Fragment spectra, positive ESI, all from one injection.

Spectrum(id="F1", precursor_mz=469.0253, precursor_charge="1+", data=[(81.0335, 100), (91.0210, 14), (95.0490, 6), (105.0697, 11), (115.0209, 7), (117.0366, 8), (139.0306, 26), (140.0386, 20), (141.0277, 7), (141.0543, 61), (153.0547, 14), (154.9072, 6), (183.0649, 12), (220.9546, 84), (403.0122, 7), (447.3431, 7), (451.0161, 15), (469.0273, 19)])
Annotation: Small ions: 153.0547 C8H9O3+, 141.0543 C7H9O3+, 105.0697 C8H9+, 95.0490 C6H7O+, 81.0335 C5H5O+. Observed at 6.5 min.

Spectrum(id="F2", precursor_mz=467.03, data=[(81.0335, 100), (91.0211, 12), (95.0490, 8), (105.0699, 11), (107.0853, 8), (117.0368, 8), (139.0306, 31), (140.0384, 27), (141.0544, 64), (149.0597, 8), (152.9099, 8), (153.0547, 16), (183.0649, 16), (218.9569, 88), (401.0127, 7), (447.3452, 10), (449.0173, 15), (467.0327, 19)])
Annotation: Small ions: 153.0547 C8H9O3+, 141.0544 C7H9O3+, 107.0853 C8H11+, 105.0699 C8H9+, 95.0490 C6H7O+, 81.0335 C5H5O+. Observed at 6.5 min.

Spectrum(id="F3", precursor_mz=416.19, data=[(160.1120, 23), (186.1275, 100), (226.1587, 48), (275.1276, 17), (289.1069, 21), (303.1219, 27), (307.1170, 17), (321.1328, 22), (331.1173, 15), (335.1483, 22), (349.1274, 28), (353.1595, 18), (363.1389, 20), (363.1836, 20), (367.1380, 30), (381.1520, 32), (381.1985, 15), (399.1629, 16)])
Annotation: Small ions: 160.1120 C11H14N+. Observed at 6.2 min.

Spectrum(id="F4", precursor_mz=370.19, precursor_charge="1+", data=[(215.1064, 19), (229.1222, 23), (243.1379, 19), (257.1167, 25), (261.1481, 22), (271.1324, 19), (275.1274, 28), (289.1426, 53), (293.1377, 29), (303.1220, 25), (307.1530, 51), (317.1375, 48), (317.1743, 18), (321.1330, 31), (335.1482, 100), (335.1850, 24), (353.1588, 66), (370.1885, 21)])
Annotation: Likely calcium adduct ion: CaC17H32NO5+. Observed at 6.0 min.

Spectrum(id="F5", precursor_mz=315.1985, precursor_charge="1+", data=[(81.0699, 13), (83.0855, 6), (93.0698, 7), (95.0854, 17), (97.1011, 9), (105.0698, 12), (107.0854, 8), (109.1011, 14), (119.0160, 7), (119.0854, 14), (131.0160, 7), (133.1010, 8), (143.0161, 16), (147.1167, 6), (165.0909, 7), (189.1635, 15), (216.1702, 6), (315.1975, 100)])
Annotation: Small ions: 109.1011 C8H13+, 107.0854 C8H11+, 105.0698 C8H9+, 97.1011 C7H13+, 95.0854 C7H11+, 93.0698 C7H9+, 83.0855 C6H11+, 81.0699 C6H9+. Observed at 6.1 min.

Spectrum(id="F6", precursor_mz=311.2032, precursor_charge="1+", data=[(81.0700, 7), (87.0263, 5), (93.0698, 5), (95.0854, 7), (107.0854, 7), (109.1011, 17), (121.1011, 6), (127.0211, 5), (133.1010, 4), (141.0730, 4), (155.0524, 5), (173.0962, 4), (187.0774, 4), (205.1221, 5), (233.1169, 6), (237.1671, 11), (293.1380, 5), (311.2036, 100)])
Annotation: Small ions: 121.1011 C9H13+, 109.1011 C8H13+, 107.0854 C8H11+, 95.0854 C7H11+, 93.0698 C7H9+, 81.0700 C6H9+. Observed at 6.4 min.

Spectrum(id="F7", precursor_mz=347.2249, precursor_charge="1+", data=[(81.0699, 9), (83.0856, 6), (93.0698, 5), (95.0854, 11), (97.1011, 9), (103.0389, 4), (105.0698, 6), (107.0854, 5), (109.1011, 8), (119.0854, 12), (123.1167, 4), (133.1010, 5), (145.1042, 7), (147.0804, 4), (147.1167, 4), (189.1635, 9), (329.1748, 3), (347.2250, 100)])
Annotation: Small ions: 147.1167 C11H15+, 123.1167 C9H15+, 119.0854 C9H11+, 109.1011 C8H13+, 107.0854 C8H11+, 105.0698 C8H9+, 103.0389 C4H7O3+, 97.1011 C7H13+, 95.0854 C7H11+, 93.0698 C7H9+, 83.0856 C6H11+, 81.0699 C6H9+. Observed at 6.4 min.

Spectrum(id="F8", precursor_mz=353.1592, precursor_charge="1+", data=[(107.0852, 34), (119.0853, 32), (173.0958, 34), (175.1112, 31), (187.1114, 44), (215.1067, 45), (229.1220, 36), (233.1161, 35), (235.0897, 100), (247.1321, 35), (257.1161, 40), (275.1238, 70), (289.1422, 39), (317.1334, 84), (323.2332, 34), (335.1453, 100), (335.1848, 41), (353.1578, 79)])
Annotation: Small ions: 119.0853 C9H11+, 107.0852 C8H11+. Observed at 6.5 min.

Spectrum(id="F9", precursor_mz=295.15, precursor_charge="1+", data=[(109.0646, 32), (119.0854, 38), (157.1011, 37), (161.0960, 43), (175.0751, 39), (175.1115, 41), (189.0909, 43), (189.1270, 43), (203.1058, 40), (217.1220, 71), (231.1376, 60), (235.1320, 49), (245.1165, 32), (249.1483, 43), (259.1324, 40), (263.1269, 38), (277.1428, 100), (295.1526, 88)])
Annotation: Small ions: 157.1011 C12H13+, 119.0854 C9H11+, 109.0646 C7H9O+. Observed at 6.6 min.

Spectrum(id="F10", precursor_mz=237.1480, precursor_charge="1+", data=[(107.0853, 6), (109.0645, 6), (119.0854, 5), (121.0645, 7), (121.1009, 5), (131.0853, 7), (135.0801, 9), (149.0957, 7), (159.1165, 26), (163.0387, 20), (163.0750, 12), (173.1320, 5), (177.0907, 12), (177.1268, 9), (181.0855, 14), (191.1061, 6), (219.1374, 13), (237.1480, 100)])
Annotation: Small ions: 173.1320 C13H17+, 159.1165 C12H15+, 149.0957 C10H13O+, 135.0801 C9H11O+, 131.0853 C10H11+, 121.1009 C9H13+, 121.0645 C8H9O+, 119.0854 C9H11+, 109.0645 C7H9O+, 107.0853 C8H11+. Observed at 6.5 min.

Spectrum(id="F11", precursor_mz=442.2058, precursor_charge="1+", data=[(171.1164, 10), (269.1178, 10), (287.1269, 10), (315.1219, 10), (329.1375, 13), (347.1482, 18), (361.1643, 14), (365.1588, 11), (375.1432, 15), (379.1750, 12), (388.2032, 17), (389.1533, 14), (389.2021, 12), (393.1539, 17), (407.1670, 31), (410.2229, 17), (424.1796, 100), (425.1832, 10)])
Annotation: Small ions: 171.1164 C13H15+. Observed at 6.5 min.

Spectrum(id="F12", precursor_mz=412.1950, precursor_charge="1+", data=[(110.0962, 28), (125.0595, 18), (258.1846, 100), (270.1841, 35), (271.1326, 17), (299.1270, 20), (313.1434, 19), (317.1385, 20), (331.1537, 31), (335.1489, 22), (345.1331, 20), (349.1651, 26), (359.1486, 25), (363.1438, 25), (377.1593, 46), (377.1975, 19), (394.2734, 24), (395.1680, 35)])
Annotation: Small ions: 125.0595 C7H9O2+, 110.0962 C7H12N+. Observed at 6.5 min.

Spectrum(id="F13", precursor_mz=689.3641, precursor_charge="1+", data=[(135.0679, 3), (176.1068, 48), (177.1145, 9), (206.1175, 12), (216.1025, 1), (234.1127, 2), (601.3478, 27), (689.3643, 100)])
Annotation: Unknown. Observed at 6.4 min.

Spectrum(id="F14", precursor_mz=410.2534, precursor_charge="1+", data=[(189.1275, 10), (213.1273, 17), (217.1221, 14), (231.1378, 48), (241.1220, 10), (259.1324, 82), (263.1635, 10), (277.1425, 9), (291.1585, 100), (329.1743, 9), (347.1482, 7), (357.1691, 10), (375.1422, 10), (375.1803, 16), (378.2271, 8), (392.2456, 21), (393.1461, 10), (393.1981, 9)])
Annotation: Unassigned. Observed at 6.4 min.

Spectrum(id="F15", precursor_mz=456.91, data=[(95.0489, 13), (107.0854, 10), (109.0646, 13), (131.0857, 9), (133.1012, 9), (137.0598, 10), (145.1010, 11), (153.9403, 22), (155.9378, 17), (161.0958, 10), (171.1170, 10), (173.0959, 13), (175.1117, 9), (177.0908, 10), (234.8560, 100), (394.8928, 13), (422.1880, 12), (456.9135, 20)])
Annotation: Small ions: 171.1170 C13H15+, 137.0598 C8H9O2+, 131.0857 C10H11+, 109.0646 C7H9O+, 107.0854 C8H11+, 95.0489 C6H7O+. Observed at 6.5 min.
